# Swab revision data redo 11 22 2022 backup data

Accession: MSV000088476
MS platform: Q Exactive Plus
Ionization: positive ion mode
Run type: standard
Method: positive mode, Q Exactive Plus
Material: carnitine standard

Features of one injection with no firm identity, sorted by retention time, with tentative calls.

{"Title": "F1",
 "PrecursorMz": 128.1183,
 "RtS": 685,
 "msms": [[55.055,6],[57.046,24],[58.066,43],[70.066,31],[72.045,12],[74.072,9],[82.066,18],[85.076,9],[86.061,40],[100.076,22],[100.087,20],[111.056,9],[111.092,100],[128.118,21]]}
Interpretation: C6H14N3+; most likely C6H13N3 as [M+H]+. No structure assigned.
Peaks: m/z 55.055 C4H7+ (C2H7N3 lost); m/z 57.046 C2H5N2+ (C4H9N lost); m/z 58.066 C3H8N+ (C3H6N2 lost); m/z 70.066 C4H8N+ (C2H6N2 lost); m/z 82.066 C5H8N+ (CH6N2 lost); m/z 85.076 C4H9N2+ (C2H5N lost); m/z 100.087 C4H10N3+ (C2H4 lost); m/z 111.092 C6H11N2+ (NH3 lost); m/z 128.118 precursor

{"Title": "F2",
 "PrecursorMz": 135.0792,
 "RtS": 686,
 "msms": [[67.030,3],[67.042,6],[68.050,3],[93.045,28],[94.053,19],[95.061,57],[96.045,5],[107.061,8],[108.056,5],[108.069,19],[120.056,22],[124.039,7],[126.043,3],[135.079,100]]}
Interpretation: Mass differences fit HCN to 108.069. Low-mass fragments fit 120.056 C6H6N3+, 107.061 C6H7N2+, 95.061 C5H7N2+, 93.045 C5H5N2+.

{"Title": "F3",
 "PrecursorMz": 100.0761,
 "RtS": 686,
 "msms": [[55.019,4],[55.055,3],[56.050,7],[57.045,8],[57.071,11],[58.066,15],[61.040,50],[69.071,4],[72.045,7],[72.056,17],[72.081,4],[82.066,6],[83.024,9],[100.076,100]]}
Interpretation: C5H10NO+; most likely C5H9NO as [M+H]+. No structure assigned.

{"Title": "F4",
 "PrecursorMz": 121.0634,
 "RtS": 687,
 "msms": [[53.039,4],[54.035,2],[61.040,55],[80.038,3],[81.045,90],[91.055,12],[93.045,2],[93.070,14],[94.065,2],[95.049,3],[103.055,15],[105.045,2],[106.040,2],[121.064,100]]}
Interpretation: Low-mass fragments fit 103.055 C8H7+, 93.070 C7H9+, 91.055 C7H7+, 81.045 C4H5N2+.

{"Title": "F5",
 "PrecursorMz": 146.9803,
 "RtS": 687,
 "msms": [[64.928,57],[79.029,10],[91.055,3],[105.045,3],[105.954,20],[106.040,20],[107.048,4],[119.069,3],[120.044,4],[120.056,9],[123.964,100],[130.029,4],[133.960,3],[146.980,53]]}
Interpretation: Likely magnesium adduct ion: MgC2H4N2O2Cl+.

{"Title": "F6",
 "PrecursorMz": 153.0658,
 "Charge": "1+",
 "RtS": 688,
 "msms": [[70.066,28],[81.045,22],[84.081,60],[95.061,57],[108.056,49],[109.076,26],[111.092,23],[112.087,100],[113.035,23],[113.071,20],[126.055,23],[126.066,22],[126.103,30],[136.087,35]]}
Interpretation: Composition C7H9N2O2+; not identified further.

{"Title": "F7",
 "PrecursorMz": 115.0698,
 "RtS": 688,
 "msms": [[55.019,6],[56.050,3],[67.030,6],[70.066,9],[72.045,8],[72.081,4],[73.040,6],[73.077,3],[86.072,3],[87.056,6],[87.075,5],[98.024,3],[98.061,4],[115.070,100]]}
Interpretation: Mass differences fit CO to 87.075.

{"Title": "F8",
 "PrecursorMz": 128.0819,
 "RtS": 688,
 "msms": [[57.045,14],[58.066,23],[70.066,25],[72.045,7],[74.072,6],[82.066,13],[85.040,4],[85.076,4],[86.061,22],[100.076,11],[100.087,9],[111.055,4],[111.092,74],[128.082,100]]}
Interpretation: C5H10N3O+; most likely C5H9N3O as [M+H]+. No structure assigned.

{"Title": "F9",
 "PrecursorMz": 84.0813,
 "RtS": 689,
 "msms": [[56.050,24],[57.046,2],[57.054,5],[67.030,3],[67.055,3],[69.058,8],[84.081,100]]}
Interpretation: C5H10N+; most likely C5H9N as [M+H]+. No structure assigned.
Peaks: m/z 56.050 C3H6N+ (C2H4 lost); m/z 67.055 C5H7+ (NH3 lost); m/z 84.081 precursor

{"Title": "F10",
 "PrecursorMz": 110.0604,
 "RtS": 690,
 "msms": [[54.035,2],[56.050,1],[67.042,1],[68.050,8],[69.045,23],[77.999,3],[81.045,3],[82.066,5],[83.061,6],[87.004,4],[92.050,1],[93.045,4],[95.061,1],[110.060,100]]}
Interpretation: Composition C6H8NO+; not identified further. Possibly formed in the source.

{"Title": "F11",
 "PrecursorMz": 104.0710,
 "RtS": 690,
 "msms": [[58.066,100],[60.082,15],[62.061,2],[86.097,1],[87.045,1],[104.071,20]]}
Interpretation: C4H10NO2+; most likely C4H9NO2 as [M+H]+. No structure assigned.
Structure candidates for C4H9NO2 [M+H]+, most likely first: 30% Dimethylglycine, CN(C)CC(=O)O; 7% N-Ethylglycine, CCNCC(=O)O; 63% not listed
Peaks: m/z 58.066 C3H8N+ (CH2O2 lost); m/z 60.082 C3H10N+ (CO2 lost); m/z 104.071 precursor

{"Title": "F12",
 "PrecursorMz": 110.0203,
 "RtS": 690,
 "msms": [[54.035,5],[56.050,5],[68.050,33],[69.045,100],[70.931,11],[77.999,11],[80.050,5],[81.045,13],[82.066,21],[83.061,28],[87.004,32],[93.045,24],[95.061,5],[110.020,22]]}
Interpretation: Not annotated.

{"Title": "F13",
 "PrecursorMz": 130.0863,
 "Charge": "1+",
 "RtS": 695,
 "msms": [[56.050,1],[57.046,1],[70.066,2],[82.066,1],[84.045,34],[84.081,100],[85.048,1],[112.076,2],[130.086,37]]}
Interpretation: [M+H]+ of C6H11NO2; best candidate, uncertain: Pipecolic acid, O=C(O)C1CCCCN1. Likely class: Carboxylic acids and derivatives.
Structure candidates for C6H11NO2 [M+H]+, most likely first: 70% Pipecolic acid, O=C(O)C1CCCCN1; 30% not listed
Peaks: m/z 84.045 C4H6NO+ (C2H6O lost); m/z 84.081 C5H10N+ (CH2O2 lost); m/z 130.086 precursor

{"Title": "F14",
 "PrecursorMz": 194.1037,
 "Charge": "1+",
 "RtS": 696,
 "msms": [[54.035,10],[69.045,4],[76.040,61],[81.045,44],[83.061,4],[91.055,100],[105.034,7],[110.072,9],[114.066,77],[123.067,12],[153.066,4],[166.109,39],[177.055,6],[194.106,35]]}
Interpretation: Tentative composition C8H12N5O+. This spectrum alone may not be enough to confirm it.
Peaks: m/z 54.035 C3H4N+ (C5H8N4O lost); m/z 69.045 C3H5N2+ (C5H7N3O lost); m/z 81.045 C4H5N2+ (C4H7N3O lost); m/z 83.061 C4H7N2+ (C4H5N3O lost); m/z 110.072 C5H8N3+ (C3H4N2O lost); m/z 114.066 C4H8N3O+ (C4H4N2 lost); m/z 123.067 C5H7N4+ (C3H5NO lost); m/z 166.109 C7H12N5+ (CO lost); m/z 194.106 precursor

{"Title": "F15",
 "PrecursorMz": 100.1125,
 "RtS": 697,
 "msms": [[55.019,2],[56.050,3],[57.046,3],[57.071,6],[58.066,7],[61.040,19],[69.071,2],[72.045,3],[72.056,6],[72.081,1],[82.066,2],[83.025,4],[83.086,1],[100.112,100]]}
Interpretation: Tentative composition C6H14N+.

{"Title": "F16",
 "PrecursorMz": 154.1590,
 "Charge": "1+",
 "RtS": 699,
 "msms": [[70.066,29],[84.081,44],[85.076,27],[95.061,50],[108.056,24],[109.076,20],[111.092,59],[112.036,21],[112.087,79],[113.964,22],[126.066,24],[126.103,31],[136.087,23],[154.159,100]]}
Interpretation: Tentative composition C10H20N+.

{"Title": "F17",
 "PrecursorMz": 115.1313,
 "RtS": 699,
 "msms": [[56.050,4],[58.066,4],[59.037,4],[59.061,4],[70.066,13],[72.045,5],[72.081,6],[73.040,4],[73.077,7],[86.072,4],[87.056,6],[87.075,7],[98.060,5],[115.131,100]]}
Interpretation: No annotation.

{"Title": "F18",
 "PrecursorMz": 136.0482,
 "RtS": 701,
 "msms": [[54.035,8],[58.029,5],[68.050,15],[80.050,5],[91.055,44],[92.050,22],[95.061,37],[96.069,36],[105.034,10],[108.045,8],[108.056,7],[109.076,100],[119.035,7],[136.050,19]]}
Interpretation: Low-mass fragments fit 68.050 C4H6N+, 58.029 C2H4NO+, 54.035 C3H4N+.

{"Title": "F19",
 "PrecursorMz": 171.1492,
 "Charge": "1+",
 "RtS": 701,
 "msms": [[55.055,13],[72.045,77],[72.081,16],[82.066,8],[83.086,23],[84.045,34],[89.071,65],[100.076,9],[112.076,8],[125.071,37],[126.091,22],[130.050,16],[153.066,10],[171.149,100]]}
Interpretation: C9H19N2O+; most likely C9H18N2O as [M+H]+. No structure assigned.
Peaks: m/z 55.055 C4H7+ (C5H12N2O lost); m/z 72.045 C3H6NO+ (C6H13N lost); m/z 72.081 C4H10N+ (C5H9NO lost); m/z 82.066 C5H8N+ (C4H11NO lost); m/z 83.086 C6H11+ (C3H8N2O lost); m/z 84.045 C4H6NO+ (C5H13N lost); m/z 89.071 C3H9N2O+ (C6H10 lost); m/z 100.076 C5H10NO+ (C4H9N lost); m/z 112.076 C6H10NO+ (C3H9N lost); m/z 126.091 C7H12NO+ (C2H7N lost); m/z 171.149 precursor

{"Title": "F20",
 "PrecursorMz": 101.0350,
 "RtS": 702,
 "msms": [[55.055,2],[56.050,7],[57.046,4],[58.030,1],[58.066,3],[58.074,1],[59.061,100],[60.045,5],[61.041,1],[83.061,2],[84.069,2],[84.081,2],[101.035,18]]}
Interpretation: Unknown.

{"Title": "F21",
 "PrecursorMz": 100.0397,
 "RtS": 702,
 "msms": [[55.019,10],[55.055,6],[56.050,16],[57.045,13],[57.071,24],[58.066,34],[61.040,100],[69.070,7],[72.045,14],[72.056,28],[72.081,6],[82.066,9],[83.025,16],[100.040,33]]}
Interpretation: Tentative composition C4H6NO2+. This spectrum alone may not be enough to confirm it.

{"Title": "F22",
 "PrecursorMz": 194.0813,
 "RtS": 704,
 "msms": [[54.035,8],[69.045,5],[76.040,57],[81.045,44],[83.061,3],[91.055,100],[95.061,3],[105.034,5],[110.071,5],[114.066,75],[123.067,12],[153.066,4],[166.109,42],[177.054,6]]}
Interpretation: Likely Phenylacetylglycine, O=C(O)CNC(=O)Cc1ccccc1 (C10H11NO3, [M+H]+).

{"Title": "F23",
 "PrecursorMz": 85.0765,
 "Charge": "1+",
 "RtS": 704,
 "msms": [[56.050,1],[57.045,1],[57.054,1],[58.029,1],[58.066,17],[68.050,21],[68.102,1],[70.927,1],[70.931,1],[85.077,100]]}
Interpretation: C4H9N2+; most likely C4H8N2 as [M+H]+. No structure assigned.
Peaks: m/z 57.045 C2H5N2+ (C2H4 lost); m/z 58.066 C3H8N+ (HCN lost); m/z 68.050 C4H6N+ (NH3 lost); m/z 85.077 precursor

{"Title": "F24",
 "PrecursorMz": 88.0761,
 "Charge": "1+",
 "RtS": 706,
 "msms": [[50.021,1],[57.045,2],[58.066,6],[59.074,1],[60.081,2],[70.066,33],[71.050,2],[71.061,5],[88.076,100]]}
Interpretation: C4H10NO+; most likely C4H9NO as [M+H]+. No structure assigned.
Structure candidates for C4H9NO [M+H]+, most likely first: 7% 2-methylazetidin-2-ol, CC1(O)CCN1; 5% 3-aminobut-3-en-2-ol, C=C(N)C(C)O; 3% 1-imino-2-methylpropan-2-ol, CC(C)(O)C=N; 85% not listed
Peaks: m/z 58.066 C3H8N+ (CH2O lost); m/z 60.081 C3H10N+ (CO lost); m/z 70.066 C4H8N+ (H2O lost); m/z 71.050 C4H7O+ (NH3 lost); m/z 88.076 precursor

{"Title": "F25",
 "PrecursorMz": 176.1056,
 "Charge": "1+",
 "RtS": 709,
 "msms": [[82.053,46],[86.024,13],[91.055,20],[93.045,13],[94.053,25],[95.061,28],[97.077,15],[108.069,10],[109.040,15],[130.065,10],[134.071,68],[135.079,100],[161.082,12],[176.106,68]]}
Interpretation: Low-mass fragments fit 134.071 C7H8N3+, 130.065 C9H8N+, 97.077 C5H9N2+, 91.055 C7H7+.

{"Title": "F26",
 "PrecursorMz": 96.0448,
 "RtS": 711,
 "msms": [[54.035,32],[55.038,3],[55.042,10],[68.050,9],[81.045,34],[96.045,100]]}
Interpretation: Tentative composition C5H6NO+. Possibly formed in the source.
Peaks: m/z 54.035 C3H4N+ (C2H2O lost); m/z 68.050 C4H6N+ (CO lost); m/z 96.045 precursor

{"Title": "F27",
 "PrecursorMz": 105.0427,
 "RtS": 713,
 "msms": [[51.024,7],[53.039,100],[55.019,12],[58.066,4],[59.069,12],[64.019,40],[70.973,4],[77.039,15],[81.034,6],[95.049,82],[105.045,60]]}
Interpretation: Low-mass fragments fit 53.039 C4H5+, 51.024 C4H3+.

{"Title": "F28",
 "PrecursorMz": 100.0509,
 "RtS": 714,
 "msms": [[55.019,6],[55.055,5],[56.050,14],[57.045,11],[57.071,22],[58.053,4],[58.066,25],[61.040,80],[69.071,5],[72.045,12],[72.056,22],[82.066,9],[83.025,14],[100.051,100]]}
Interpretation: Tentative composition C3H6N3O+. This spectrum alone may not be enough to confirm it.
Peaks: m/z 57.045 C2H5N2+ (HNCO lost); m/z 83.025 C3H3N2O+ (NH3 lost); m/z 100.051 precursor

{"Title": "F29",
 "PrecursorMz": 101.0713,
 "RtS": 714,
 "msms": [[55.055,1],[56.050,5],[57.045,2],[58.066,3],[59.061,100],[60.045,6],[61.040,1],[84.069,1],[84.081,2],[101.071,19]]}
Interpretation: C4H9N2O+; most likely C4H8N2O as [M+H]+. No structure assigned. Likely class: Carboxylic acids and derivatives.
Structure candidates for C4H8N2O [M+H]+, most likely first: 10% N-(1-aminoethylidene)acetamide, CC(=O)N=C(C)N; 5% N-(methyliminomethyl)acetamide, CN=CNC(C)=O; 85% not listed
Peaks: m/z 56.050 C3H6N+ (CH3NO lost); m/z 59.061 C2H7N2+ (C2H2O lost); m/z 60.045 C2H6NO+ (C2H3N lost); m/z 101.071 precursor
